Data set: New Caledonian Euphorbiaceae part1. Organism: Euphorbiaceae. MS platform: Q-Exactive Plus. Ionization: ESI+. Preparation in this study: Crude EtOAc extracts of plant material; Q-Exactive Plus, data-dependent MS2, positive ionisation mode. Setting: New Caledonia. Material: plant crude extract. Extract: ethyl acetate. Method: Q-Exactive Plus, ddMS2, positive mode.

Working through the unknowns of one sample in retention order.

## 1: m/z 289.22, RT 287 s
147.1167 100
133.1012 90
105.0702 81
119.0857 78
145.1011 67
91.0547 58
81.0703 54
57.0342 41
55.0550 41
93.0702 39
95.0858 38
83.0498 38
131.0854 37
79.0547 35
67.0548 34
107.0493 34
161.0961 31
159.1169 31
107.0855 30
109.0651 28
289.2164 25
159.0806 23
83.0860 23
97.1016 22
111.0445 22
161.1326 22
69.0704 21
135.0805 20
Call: Fragments with one fitting formula: 81.0703 C6H9+, 79.0547 C6H7+, 67.0548 C5H7+.

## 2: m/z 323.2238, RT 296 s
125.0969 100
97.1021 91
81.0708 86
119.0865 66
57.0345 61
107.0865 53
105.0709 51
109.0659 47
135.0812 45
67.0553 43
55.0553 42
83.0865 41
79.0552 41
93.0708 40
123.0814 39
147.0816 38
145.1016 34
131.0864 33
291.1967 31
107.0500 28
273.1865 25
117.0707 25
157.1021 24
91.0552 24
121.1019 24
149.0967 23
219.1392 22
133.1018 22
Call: Fragments with one fitting formula: 149.0967 C10H13O+, 145.1016 C11H13+.

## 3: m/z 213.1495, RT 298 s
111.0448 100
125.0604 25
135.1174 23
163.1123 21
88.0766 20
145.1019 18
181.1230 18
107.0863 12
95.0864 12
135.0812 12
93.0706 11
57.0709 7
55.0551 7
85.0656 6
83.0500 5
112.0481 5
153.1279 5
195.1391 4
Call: Fragments with one fitting formula: 153.1279 C10H17O+, 125.0604 C7H9O2+.

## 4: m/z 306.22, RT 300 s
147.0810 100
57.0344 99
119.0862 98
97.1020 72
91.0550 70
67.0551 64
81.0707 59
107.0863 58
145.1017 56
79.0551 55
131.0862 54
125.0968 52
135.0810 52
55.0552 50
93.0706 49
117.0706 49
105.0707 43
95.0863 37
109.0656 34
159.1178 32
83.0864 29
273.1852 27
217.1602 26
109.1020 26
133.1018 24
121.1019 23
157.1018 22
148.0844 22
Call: Fragments with one fitting formula: 145.1017 C11H13+, 131.0862 C10H11+, 119.0862 C9H11+.

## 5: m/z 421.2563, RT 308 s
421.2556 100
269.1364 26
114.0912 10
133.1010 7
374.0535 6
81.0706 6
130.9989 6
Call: Fragments with one fitting formula: 114.0912 C6H12NO+.

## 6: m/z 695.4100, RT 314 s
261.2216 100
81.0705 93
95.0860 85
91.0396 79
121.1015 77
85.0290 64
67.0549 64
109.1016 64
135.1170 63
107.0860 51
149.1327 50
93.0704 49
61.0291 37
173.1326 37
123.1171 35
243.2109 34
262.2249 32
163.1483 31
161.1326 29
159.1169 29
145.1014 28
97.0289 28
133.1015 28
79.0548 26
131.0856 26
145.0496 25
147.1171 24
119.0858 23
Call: Fragments with one fitting formula: 95.0860 C7H11+, 91.0396 C3H7O3+, 81.0705 C6H9+.

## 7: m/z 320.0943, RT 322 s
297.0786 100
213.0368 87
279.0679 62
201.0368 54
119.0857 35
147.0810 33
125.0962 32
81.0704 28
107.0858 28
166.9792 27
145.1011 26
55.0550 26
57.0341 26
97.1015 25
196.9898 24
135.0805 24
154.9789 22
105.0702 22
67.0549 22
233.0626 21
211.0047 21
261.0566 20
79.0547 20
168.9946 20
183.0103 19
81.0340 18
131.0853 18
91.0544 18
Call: Fragments with one fitting formula: 125.0962 C8H13O+, 119.0857 C9H11+, 81.0704 C6H9+.

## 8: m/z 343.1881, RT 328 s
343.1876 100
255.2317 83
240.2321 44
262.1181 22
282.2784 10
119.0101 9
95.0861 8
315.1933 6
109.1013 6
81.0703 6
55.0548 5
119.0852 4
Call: Fragments with one fitting formula: 109.1013 C8H13+, 95.0861 C7H11+, 81.0703 C6H9+.

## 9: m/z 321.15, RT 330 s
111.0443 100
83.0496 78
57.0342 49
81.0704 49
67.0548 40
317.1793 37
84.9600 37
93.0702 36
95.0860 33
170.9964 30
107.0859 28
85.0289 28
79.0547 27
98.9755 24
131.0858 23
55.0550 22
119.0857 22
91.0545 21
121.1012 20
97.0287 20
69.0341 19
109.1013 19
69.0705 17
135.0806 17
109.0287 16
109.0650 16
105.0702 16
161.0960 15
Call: Fragments with one fitting formula: 111.0443 C6H7O2+, 83.0496 C5H7O+, 81.0704 C6H9+.

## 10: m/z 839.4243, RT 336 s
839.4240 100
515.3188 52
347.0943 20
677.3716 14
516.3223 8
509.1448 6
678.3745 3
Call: Unassigned.

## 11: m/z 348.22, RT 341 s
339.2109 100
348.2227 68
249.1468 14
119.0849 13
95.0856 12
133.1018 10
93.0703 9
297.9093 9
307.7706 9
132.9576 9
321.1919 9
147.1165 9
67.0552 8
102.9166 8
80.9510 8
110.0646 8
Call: Fragments with one fitting formula: 147.1165 C11H15+, 95.0856 C7H11+, 93.0703 C7H9+.

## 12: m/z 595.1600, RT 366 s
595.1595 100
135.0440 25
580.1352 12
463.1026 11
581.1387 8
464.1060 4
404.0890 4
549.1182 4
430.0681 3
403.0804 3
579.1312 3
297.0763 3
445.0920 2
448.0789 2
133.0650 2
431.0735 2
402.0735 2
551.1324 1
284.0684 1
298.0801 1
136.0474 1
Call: Not annotated.

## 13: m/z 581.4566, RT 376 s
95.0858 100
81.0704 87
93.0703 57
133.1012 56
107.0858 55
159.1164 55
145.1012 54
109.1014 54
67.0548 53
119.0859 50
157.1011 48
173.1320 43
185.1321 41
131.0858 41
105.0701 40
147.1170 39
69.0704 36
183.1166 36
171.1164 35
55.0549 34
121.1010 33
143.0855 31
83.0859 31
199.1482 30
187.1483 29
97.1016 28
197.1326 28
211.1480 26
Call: Fragments with one fitting formula: 95.0858 C7H11+, 93.0703 C7H9+, 81.0704 C6H9+.

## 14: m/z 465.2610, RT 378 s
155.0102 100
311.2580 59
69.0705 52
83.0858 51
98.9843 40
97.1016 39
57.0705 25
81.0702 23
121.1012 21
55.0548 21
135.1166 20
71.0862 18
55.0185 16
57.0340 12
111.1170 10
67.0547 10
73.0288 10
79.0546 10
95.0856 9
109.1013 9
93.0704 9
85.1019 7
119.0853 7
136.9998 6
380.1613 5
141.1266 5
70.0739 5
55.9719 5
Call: Fragments with one fitting formula: 97.1016 C7H13+, 83.0858 C6H11+, 69.0705 C5H9+.

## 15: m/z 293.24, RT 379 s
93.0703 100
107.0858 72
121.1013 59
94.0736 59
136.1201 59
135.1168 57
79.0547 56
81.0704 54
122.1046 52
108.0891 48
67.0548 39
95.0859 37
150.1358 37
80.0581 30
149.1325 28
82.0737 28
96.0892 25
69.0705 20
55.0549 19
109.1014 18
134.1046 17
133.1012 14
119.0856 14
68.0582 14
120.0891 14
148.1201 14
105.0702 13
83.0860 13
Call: Fragments with one fitting formula: 93.0703 C7H9+, 81.0704 C6H9+, 79.0547 C6H7+.
